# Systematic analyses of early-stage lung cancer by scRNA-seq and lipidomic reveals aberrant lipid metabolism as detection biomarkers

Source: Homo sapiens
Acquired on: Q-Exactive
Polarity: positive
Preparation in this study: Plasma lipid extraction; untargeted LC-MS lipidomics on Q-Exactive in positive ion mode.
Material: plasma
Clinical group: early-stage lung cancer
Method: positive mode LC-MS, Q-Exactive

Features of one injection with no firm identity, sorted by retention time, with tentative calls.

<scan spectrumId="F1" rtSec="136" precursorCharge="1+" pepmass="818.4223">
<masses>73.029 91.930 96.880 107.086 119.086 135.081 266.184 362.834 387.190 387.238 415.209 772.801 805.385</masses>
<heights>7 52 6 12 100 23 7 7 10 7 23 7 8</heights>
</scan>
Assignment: Tentative composition C46H56N7O7+.
Peak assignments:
266.184: C9H24N5O4+
135.081: C9H11O+
119.086: C9H11+
107.086: C8H11+
73.029: C3H5O2+

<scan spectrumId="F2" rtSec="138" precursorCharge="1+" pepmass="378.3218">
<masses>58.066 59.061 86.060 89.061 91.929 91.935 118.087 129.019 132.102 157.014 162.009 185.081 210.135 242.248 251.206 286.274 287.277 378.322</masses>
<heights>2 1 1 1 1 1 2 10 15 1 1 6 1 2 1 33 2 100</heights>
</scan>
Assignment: Likely formula C20H44NO5 ([M]+, ion C20H44NO5+).
Peak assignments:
378.322: precursor
286.274: C17H36NO2+ loss of C3H8O3
242.248: C15H32NO+
132.102: C6H14NO2+
118.087: C5H12NO2+
58.066: C3H8N+
Ranked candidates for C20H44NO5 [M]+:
CCCCCCCCCCCC[N+](CCO)(CC(O)CO)CC(O)CO (in silico): 19%
not listed: 81%

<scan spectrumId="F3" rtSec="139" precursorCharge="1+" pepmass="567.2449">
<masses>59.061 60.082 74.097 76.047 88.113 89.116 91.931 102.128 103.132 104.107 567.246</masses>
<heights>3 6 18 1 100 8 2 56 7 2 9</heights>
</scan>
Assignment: Fragments with one fitting formula: 102.128 C6H16N+, 88.113 C5H14N+, 74.097 C4H12N+, 60.082 C3H10N+. No confident formula. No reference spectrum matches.

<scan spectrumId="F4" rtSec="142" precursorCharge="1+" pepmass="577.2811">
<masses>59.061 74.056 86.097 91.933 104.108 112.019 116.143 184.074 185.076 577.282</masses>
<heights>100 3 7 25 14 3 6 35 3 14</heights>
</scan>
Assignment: Fragments with one fitting formula: 116.143 C7H18N+, 104.108 C5H14NO+, 86.097 C5H12N+, 59.061 C2H7N2+. No confident formula. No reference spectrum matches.

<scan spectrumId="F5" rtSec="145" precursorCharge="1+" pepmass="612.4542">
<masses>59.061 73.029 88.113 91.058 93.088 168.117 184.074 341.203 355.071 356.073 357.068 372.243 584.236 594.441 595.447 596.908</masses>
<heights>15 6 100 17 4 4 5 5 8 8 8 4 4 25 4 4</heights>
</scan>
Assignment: Fragments with one fitting formula: 88.113 C5H14N+, 73.029 C3H5O2+, 59.061 C2H7N2+. No confident formula. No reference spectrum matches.

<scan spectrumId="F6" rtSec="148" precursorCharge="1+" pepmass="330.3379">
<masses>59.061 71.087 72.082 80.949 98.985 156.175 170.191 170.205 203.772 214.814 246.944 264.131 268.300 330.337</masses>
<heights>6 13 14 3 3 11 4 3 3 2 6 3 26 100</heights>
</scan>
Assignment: The ion is C20H44NO2+. This scan alone may not settle the call.
Peak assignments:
330.337: precursor
268.300: C18H38N+ loss of C2H6O2
170.191: C11H24N+
156.175: C10H22N+
72.082: C4H10N+
71.087: C5H11+

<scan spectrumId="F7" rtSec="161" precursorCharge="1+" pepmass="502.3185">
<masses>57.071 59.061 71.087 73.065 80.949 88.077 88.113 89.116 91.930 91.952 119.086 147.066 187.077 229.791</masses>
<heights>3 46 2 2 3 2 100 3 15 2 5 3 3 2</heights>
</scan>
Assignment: Fragments with one fitting formula: 119.086 C9H11+, 88.113 C5H14N+, 59.061 C2H7N2+. No confident formula. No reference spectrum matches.

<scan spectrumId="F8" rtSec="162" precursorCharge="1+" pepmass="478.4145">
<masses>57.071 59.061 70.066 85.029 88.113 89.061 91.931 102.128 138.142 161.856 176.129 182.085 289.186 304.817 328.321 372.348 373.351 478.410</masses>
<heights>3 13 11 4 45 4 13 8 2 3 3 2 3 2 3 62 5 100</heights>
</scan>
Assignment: Fragments with one fitting formula: 102.128 C6H16N+, 89.061 C4H9O2+, 88.113 C5H14N+, 85.029 C4H5O2+, 70.066 C4H8N+, 59.061 C2H7N2+. Commonly read as 70.066 (proline immonium), though other structures fit. No confident formula. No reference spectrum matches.

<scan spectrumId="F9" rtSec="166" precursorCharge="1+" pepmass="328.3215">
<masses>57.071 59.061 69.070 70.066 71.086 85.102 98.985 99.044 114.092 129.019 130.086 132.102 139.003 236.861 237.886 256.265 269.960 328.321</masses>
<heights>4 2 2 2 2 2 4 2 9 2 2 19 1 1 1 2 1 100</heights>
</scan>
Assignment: Tentative composition C20H42NO2+.
Peak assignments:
328.321: precursor
256.265: C16H34NO+ loss of C4H8O
132.102: C6H14NO2+
130.086: C6H12NO2+
114.092: C6H12NO+
99.044: C5H7O2+
85.102: C6H13+
71.086: C5H11+
70.066: C4H8N+
69.070: C5H9+
57.071: C4H9+

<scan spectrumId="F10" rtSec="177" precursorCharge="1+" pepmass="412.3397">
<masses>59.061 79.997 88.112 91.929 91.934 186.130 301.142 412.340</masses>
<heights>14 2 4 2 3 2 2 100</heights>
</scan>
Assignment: The ion is C22H47NNaO4+. Another ion of the same compound would help confirm this.

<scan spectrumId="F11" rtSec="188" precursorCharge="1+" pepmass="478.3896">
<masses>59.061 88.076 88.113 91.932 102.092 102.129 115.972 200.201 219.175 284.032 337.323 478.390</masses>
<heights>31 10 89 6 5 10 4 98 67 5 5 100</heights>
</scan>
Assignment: Fragments with one fitting formula: 102.129 C6H16N+, 88.113 C5H14N+, 88.076 C4H10NO+, 59.061 C2H7N2+. No confident formula. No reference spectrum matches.

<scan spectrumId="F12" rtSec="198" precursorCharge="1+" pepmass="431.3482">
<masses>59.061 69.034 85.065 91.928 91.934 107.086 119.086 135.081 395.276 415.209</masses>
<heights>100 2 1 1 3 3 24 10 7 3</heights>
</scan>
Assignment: Tentative composition C23H47N2O5+. Another ion of the same compound would help confirm this.
Peak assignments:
135.081: C9H11O+
119.086: C9H11+
59.061: C2H7N2+

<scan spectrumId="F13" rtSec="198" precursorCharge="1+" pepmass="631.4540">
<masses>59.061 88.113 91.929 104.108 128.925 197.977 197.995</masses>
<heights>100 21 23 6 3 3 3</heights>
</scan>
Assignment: Fragments with one fitting formula: 104.108 C5H14NO+, 88.113 C5H14N+, 59.061 C2H7N2+. No confident formula. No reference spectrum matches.

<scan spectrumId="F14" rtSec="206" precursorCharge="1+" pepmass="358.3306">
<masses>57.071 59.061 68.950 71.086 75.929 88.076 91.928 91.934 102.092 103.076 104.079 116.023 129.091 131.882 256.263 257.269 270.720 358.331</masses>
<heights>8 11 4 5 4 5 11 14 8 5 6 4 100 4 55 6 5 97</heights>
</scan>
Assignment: Candidate ion formulas, none certain: C21H44NO3+, score 0.73. Top candidate: [M+H]+ of C21H43NO3. Assuming C21H44NO3+: assigned ions: 256.263 C16H34NO+, 129.091 C7H13O2+, 103.076 C5H11O2+, 102.092 C5H12NO+, 88.076 C4H10NO+, 71.086 C5H11+, 57.071 C4H9+. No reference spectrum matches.

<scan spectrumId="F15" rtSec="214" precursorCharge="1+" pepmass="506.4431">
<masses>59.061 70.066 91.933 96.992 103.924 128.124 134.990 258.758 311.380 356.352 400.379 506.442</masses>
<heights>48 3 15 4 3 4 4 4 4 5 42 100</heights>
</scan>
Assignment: Fragments with one fitting formula: 70.066 C4H8N+, 59.061 C2H7N2+. No confident formula. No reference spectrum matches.
